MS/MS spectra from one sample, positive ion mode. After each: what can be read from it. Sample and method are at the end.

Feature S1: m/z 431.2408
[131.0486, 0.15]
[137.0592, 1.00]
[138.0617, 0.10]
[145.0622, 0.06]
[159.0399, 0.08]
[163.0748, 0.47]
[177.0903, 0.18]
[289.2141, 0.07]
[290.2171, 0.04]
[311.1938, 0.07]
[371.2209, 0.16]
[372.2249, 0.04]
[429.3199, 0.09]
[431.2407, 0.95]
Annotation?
Likely CCCCCCCC(CC(CCc1ccc(O)c(OC)c1)OC(C)=O)OC(C)=O or a close isomer (C23H36O6, [M+Na]+). Class: Fatty Acyls. (p = 0.71). Elutes at 467 s.
Chance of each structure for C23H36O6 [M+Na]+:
- CCCCCCCC(CC(CCc1ccc(O)c(OC)c1)OC(C)=O)OC(C)=O: 0.71
- none of these: 0.29
Fragment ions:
- 431.2407: precursor
- 371.2209: C23H31O4+ (H5NaO2 lost)
- 177.0903: C11H13O2+
- 163.0748: C10H11O2+
- 145.0622: C8H10NaO+
- 137.0592: C8H9O2+
- 131.0486: C9H7O+

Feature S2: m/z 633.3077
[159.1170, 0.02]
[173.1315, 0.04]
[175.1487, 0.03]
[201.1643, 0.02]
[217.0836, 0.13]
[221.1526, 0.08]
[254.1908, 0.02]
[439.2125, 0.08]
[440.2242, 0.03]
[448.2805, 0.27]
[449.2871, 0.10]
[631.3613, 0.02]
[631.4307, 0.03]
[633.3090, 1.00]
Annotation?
By mass alone: 173.1315 C13H17+, 159.1170 C12H15+. Elutes at 468 s.

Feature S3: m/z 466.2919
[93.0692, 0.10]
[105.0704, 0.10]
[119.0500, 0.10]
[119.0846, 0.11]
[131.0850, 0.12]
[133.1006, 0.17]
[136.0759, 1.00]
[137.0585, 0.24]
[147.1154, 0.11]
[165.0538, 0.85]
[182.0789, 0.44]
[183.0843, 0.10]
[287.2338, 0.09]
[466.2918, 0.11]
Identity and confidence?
Likely the lipid FA 20:5 amide of tyrosine (C29H39NO4, [M+H]+). (p = 0.73). Elutes at 470 s.
Fragment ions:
- 466.2918: precursor
- 165.0538: C9H9O3+
- 147.1154: C11H15+
- 137.0585: C8H9O2+
- 136.0759: C8H10NO+
- 133.1006: C10H13+
- 131.0850: C10H11+
- 119.0846: C9H11+
- 105.0704: C8H9+
- 93.0692: C7H9+

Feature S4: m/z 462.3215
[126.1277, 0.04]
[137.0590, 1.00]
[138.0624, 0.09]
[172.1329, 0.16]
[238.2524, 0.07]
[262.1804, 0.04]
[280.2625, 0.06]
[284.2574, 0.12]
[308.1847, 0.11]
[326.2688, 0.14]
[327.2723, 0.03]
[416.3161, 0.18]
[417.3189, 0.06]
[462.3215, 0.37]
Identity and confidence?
Likely formula C27H43NO5 ([M+H]+, ion C27H44NO5+). (p = 0.83). Elutes at 480 s.
Fragment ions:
- 462.3215: precursor
- 416.3161: C26H42NO3+ (CH2O2 lost)
- 326.2688: C19H36NO3+ (C8H8O2 lost)
- 308.1847: C17H26NO4+ (C10H18O lost)
- 284.2574: C17H34NO2+ (C10H10O3 lost)
- 280.2625: C18H34NO+ (C9H10O4 lost)
- 238.2524: C16H32N+
- 172.1329: C9H18NO2+
- 137.0590: C8H9O2+
- 126.1277: C8H16N+

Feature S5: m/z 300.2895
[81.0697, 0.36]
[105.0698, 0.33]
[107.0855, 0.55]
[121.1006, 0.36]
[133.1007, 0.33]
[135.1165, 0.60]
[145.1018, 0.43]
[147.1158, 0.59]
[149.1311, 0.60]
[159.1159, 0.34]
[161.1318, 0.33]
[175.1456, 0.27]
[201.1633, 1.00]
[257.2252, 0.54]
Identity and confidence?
Best ion formula, uncertain: C18H38NO2+. (p = 0.54). Elutes at 480 s.
Fragment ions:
- 161.1318: C12H17+ (C6H21NO2 lost)
- 149.1311: C11H17+ (C7H21NO2 lost)
- 147.1158: C11H15+ (C7H23NO2 lost)
- 135.1165: C10H15+ (C8H23NO2 lost)
- 133.1007: C10H13+ (C8H25NO2 lost)
- 121.1006: C9H13+ (C9H25NO2 lost)
- 107.0855: C8H11+ (C10H27NO2 lost)
- 105.0698: C8H9+ (C10H29NO2 lost)
- 81.0697: C6H9+

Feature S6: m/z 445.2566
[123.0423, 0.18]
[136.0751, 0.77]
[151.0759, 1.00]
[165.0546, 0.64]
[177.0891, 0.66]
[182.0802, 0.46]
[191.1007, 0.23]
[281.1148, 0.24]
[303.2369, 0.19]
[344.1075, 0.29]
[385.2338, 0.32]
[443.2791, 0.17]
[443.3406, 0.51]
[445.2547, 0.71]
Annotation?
Precursor loses C2H4O2 to 385.2338. By mass alone: 151.0759 C9H11O2+. Elutes at 492 s.

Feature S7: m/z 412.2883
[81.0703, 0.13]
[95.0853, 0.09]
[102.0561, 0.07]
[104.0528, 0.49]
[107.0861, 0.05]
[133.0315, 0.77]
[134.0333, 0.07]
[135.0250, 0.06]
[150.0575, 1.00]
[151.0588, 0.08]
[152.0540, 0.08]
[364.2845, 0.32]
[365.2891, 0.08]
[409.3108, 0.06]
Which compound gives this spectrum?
A weak lead: FA 18:2 amide of methionine, C23H41NO3S, [M+H]+. (p = 0.60). Elutes at 497 s.
Fragment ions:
- 364.2845: C22H38NO3+ (CH4S lost)
- 150.0575: C5H12NO2S+
- 135.0250: C8H7S+
- 133.0315: C5H9O2S+
- 107.0861: C8H11+
- 104.0528: C4H10NS+
- 95.0853: C7H11+
- 81.0703: C6H9+

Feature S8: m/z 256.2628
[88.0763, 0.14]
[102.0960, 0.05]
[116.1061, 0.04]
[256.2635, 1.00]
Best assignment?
Likely Palmitamide, CCCCCCCCCCCCCCCC(N)=O or a close isomer (C16H33NO, [M+H]+). Class: Fatty Acyls. (p = 0.77). Elutes at 499 s.
Chance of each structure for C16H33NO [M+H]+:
- Palmitamide, CCCCCCCCCCCCCCCC(N)=O: 0.77
- none of these: 0.23
Fragment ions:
- 256.2635: precursor
- 116.1061: C6H14NO+ (C10H20 lost)
- 88.0763: C4H10NO+ (C12H24 lost)

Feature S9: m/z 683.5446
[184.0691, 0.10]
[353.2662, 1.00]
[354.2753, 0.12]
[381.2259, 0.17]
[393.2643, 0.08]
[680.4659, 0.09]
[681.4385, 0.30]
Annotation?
Ion formula C38H76NaO8+; adduct and structure open. A better scan would help confirm this. (p = 0.90). Elutes at 510 s.

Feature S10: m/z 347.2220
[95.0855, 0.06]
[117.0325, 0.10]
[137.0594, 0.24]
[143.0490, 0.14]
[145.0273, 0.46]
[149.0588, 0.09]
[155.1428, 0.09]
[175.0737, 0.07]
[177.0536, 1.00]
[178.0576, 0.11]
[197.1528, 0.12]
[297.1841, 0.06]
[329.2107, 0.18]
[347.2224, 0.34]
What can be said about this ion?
Likely CCCCCCCCCC(=O)C=C(O)C=Cc1ccc(O)c(OC)c1 (C21H30O4, [M+H]+). (p = 0.74). Elutes at 512 s.
Chance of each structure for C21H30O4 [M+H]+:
- CCCCCCCCCC(=O)C=C(O)C=Cc1ccc(O)c(OC)c1: 0.74
- none of these: 0.26
Fragment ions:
- 347.2224: precursor
- 329.2107: C21H29O3+ (H2O lost)
- 297.1841: C20H25O2+ (CH6O2 lost)
- 197.1528: C12H21O2+ (C9H10O2 lost)
- 177.0536: C10H9O3+ (C11H22O lost)
- 175.0737: C11H11O2+ (C10H20O2 lost)
- 155.1428: C10H19O+ (C11H12O3 lost)
- 149.0588: C9H9O2+ (C12H22O2 lost)
- 145.0273: C9H5O2+
- 143.0490: C10H7O+
- 137.0594: C8H9O2+
- 117.0325: C8H5O+
- 95.0855: C7H11+

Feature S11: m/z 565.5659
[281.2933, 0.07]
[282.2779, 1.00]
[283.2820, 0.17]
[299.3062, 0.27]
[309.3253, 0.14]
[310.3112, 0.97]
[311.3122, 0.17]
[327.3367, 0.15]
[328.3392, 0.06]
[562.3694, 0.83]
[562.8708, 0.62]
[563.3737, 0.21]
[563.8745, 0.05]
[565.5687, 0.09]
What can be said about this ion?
Tentatively N-[2-(hexadecanoylamino)ethyl]octadecanamide, CCCCCCCCCCCCCCCCCC(=O)NCCNC(=O)CCCCCCCCCCCCCCC or a related isomer (C36H72N2O2, [M+H]+). A better scan would help confirm this. (p = 0.69). Elutes at 539 s.
Chance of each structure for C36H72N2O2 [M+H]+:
- N-[2-(hexadecanoylamino)ethyl]octadecanamide, CCCCCCCCCCCCCCCCCC(=O)NCCNC(=O)CCCCCCCCCCCCCCC: 0.69
- none of these: 0.31
Fragment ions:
- 565.5687: precursor
- 327.3367: C20H43N2O+
- 310.3112: C20H40NO+
- 309.3253: C20H41N2+
- 299.3062: C18H39N2O+
- 282.2779: C18H36NO+
- 281.2933: C18H37N2+

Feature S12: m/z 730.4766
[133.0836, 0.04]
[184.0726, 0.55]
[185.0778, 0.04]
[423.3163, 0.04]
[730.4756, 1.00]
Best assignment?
Best ion formula, uncertain: C37H74KNO8P+. This ion alone may not settle the call. (p = 0.54). Elutes at 568 s.

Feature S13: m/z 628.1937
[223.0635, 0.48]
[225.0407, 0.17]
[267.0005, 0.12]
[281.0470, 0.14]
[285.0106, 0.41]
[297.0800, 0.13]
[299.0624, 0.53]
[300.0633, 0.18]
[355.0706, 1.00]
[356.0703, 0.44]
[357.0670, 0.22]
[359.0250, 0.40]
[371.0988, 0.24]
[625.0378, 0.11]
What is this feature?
Likely siloxane background ion. (p = 0.95). Elutes at 572 s.

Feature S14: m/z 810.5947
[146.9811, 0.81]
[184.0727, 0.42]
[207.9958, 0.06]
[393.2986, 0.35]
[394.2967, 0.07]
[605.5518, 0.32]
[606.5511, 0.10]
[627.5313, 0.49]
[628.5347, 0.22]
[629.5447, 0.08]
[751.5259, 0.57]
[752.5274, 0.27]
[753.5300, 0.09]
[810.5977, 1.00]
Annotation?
Ion formula C44H86NNaO8P+; adduct and structure open. A better scan would help confirm this. (p = 0.93). Elutes at 584 s.
Fragment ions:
- 810.5977: precursor
- 751.5259: C41H77NaO8P+ (C3H9N lost)
- 146.9811: C2H5NaO4P+

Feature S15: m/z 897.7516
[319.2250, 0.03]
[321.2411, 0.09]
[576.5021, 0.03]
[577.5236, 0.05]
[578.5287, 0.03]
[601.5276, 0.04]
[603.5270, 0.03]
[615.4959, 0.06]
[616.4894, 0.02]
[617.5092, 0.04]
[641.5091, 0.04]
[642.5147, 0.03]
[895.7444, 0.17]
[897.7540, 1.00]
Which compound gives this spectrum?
Best ion formula, uncertain: C55H102NaO7+. A better scan would help confirm this. (p = 0.78). Elutes at 655 s.
Fragment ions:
- 897.7540: precursor
- 642.5147: C39H71NaO5+•
- 641.5091: C39H70NaO5+
- 603.5270: C37H72NaO4+

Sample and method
Mass spectrometer: maXis
Run details: run type: blank; method: C18 reverse phase UHPLC, maXis Impact HD, ESI positive, LC-MS/MS
Dataset: GFOP - Food - Italy - Italy plate1
Keywords: food, Italy
